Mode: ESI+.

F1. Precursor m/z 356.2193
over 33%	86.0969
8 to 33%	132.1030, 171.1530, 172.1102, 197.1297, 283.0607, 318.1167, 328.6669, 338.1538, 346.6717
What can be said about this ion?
Tentative composition C17H30N3O5+. A better scan would help confirm this. RT = 177 s

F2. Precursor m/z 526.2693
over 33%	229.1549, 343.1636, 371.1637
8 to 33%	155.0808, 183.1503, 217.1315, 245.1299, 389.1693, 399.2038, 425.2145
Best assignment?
No formula scored well. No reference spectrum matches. RT = 179 s

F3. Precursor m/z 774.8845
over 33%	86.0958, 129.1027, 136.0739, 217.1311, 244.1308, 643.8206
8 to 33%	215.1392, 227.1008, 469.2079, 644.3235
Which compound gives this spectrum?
Small ions: 129.1027 C6H13N2O+, 86.0958 C5H12N+. No formula scored well. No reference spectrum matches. RT = 182 s

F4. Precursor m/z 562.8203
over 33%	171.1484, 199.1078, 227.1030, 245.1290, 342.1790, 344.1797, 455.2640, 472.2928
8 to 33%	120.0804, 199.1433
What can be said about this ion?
Small ions: 120.0804 C8H10N+. No formula scored well. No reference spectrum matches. RT = 183 s

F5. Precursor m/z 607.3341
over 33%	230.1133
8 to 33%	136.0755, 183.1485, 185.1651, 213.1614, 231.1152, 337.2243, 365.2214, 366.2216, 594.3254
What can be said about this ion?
Small ions: 136.0755 C8H10NO+. No formula scored well. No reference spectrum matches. RT = 184 s

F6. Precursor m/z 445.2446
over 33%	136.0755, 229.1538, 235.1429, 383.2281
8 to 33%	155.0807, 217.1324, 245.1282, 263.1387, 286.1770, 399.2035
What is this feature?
Small ions: 136.0755 C8H10NO+. Ranked ion formulas (unconfirmed): C23H33N4O5+, score 0.19. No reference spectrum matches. RT = 185 s

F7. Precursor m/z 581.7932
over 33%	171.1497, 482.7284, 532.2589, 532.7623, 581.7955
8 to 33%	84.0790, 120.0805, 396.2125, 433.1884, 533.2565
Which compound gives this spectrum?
Small ions: 171.1497 C9H19N2O+, 120.0805 C8H10N+. No formula scored well. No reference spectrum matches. RT = 186 s

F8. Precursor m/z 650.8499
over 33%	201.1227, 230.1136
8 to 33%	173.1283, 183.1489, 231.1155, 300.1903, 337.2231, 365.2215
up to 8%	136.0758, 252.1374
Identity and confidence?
Small ions: 136.0758 C8H10NO+. No formula scored well. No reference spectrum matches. RT = 187 s

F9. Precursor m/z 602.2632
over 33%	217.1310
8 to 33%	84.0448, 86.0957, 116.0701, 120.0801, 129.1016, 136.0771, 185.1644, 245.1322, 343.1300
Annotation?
C29H40N5O7S+; most likely C29H39N5O7S as [M+H]+. No structure assigned. A better scan would help confirm this. RT = 189 s.
Ranked candidates for C29H39N5O7S [M+H]+: CSCCC(NC(=O)C1CCC(=O)N1)C(=O)N1CCCC1C(=O)NC(Cc1ccccc1)C(=O)N1CCCC1C(=O)O (in silico): 0.18 | not listed: 0.82
Peaks: 185.1644 C10H21N2O+ | 129.1016 C6H13N2O+ | 120.0801 C8H10N+ | 116.0701 C5H10NO2+ | 86.0957 C5H12N+ | 84.0448 C4H6NO+

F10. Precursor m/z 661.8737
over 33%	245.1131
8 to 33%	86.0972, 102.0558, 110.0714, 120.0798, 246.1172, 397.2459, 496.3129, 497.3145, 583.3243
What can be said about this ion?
Small ions: 120.0798 C8H10N+. No formula scored well. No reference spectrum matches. RT = 191 s

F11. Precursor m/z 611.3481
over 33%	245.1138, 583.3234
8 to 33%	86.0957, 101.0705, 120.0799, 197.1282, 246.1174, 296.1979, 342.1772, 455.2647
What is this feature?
Small ions: 120.0799 C8H10N+, 101.0705 C4H9N2O+, 86.0957 C5H12N+. No formula scored well. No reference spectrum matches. RT = 192 s

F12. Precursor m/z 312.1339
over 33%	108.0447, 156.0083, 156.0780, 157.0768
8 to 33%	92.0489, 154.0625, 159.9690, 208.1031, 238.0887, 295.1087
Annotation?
Tentative composition C17H18N3O3+. RT = 200 s.
Peaks: 295.1087 C17H15N2O3+ | 154.0625 C8H10O3+• | 108.0447 C6H6NO+ | 92.0489 C6H6N+

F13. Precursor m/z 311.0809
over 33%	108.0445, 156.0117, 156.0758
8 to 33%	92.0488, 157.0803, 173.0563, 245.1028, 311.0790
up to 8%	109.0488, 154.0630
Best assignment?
Likely Sulfadimethoxine, COc1cc(NS(=O)(=O)c2ccc(N)cc2)nc(OC)n1 (C12H14N4O4S, [M+H]+). RT = 200 s.
Ranked candidates for C12H14N4O4S [M+H]+: Sulfadimethoxine, COc1cc(NS(=O)(=O)c2ccc(N)cc2)nc(OC)n1: 0.77 | sulphamoprine, COc1cc(OC)nc(NS(=O)(=O)c2ccc(N)cc2)n1: 0.09 | Sulfadoxine, COc1ncnc(NS(=O)(=O)c2ccc(N)cc2)c1OC: 0.05 | not listed: 0.09
Peaks: 311.0790 precursor | 245.1028 C12H13N4O2+ | 156.0758 C6H10N3O2+ (piece *Nc1cc(OC)nc(OC)n1) | 156.0117 C6H6NO2S+ (piece *S(=O)(=O)c1ccc(N)cc1) | 108.0445 C6H6NO+ | 92.0488 C6H6N+ (piece *c1ccc(N)cc1)

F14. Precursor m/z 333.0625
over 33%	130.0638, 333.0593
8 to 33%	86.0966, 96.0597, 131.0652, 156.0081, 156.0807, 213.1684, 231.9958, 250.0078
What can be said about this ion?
Small ions: 156.0807 C11H10N+, 86.0966 C5H12N+. No formula scored well. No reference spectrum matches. RT = 202 s

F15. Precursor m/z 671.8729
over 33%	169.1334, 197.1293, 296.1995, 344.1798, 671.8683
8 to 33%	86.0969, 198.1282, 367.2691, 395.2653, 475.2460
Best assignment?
Small ions: 169.1334 C9H17N2O+, 86.0969 C5H12N+. No formula scored well. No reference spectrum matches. RT = 204 s

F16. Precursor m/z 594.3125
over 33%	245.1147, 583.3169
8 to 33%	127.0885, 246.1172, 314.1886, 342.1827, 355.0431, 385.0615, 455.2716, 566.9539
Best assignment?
No formula scored well. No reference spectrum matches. RT = 205 s

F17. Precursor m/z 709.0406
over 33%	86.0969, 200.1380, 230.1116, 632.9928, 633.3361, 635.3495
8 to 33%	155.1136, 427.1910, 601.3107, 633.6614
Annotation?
Small ions: 86.0969 C5H12N+. No formula scored well. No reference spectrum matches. RT = 208 s

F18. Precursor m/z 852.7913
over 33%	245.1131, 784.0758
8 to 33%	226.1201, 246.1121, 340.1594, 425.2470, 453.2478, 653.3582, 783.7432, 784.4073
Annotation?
No formula scored well. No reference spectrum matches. RT = 212 s

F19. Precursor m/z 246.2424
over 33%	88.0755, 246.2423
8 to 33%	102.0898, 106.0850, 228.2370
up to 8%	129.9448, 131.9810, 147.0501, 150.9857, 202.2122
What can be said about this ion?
Composition C14H32NO2+; not identified further. A better scan would help confirm this. RT = 216 s.
Ranked candidates: Myristic acid, CCCCCCCCCCCCCC(=O)O as [M+NH4]+: 0.30 | 2-[decyl(2-hydroxyethyl)amino]ethanol, CCCCCCCCCCN(CCO)CCO as [M+H]+: 0.26 | not listed: 0.44
Peaks: 246.2423 precursor | 106.0850 C4H12NO2+ | 88.0755 C4H10NO+

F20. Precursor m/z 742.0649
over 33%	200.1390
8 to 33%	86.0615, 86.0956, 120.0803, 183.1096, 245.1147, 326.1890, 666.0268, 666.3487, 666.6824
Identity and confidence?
Small ions: 120.0803 C8H10N+, 86.0956 C5H12N+. No formula scored well. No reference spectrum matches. RT = 217 s

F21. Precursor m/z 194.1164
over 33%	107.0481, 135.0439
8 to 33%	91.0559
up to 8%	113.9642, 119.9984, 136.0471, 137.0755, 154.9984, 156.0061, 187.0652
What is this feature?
Composition C11H16NO2+; not identified further. A better scan would help confirm this. RT = 224 s.
Peaks: 135.0439 C8H7O2+ | 107.0481 C7H7O+

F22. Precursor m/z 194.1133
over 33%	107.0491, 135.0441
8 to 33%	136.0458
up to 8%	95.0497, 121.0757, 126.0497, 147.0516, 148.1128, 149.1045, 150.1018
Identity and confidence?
No formula scored well. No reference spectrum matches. RT = 260 s

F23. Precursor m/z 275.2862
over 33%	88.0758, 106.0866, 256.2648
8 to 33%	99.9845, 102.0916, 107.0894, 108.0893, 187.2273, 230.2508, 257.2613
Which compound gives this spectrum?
No formula scored well. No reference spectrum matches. RT = 265 s

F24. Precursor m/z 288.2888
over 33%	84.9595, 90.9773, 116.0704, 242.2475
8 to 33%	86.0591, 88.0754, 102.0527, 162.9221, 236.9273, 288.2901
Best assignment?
Small ions: 88.0754 C4H10NO+, 86.0591 C4H8NO+. No formula scored well. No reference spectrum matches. RT = 275 s

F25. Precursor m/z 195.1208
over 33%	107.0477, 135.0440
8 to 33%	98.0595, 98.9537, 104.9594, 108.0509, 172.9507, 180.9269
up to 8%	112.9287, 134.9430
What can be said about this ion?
Composition C11H16NO2+; not identified further. What was isolated is the M+1 isotope of that ion. RT = 279 s

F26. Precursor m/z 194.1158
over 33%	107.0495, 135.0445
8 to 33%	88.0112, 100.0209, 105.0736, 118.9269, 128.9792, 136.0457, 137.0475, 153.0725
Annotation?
No formula scored well. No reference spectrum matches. RT = 283 s

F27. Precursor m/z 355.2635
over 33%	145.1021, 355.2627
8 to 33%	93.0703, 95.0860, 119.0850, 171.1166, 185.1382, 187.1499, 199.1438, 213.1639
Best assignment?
Composition C24H35O2+; not identified further. RT = 285 s

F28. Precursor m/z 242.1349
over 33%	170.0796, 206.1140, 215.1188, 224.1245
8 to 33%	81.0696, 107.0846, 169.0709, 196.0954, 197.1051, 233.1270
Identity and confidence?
Losses from the precursor: H2O to 224.1245, 2 H2O to 206.1140. No formula scored well. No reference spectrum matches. RT = 292 s

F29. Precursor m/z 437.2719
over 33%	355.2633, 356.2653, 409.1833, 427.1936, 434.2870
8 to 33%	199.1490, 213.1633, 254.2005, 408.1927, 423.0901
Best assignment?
Tentative composition C25H41O4S+. A better scan would help confirm this. Much of the strong signal is not assigned to this ion. RT = 292 s

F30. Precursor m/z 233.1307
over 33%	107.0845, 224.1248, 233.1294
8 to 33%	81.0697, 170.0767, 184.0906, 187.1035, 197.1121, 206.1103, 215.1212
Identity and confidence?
Small ions: 107.0845 C8H11+, 81.0697 C6H9+. No formula scored well. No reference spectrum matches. RT = 293 s

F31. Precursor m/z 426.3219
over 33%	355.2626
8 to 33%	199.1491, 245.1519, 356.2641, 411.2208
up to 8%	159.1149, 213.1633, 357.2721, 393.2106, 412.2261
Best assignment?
[M+NH4]+ of C24H40O5; a weak lead is cholic acid, CC(CCC(=O)O)C1CCC2C3C(O)CC4CC(O)CCC4(C)C3CC(O)C12C or something close to it. Another ion of the same compound would help confirm this. RT = 294 s.
Peaks: 355.2626 C24H35O2+ | 213.1633 C16H21+

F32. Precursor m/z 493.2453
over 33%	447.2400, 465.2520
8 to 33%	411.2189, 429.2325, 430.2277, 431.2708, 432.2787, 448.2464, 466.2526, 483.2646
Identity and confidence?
Tentative composition C27H33N4O5+. A better scan would help confirm this. RT = 295 s

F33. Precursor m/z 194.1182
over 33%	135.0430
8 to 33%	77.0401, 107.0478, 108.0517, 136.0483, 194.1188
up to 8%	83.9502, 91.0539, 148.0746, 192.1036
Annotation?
Composition C11H16NO2+; not identified further. A better scan would help confirm this. RT = 296 s.
Peaks: 194.1188 precursor | 148.0746 C9H10NO+ | 135.0430 C8H7O2+ | 91.0539 C7H7+

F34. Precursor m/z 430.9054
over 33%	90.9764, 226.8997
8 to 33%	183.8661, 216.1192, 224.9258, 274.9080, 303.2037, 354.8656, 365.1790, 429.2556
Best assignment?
Likely inorganic or metal-containing ion. RT = 304 s

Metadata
Acquired on: maXis
Run type: medium control
Strain: Enterococcus faecium ERV165
Medium: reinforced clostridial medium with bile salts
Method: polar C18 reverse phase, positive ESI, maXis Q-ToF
Extract: methanol
Time: 72 h anaerobic incubation
Data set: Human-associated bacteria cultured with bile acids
